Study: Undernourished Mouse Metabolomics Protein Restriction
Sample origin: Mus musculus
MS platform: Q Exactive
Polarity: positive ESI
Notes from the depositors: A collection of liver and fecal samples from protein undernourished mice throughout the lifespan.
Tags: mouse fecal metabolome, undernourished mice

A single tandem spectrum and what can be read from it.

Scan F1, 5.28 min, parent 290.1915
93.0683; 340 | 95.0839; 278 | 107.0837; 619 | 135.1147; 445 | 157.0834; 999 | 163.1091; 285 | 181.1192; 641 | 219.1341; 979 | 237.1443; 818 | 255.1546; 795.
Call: Mass differences fit H2O + NH3 to 255.1546. Formula: undetermined. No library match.
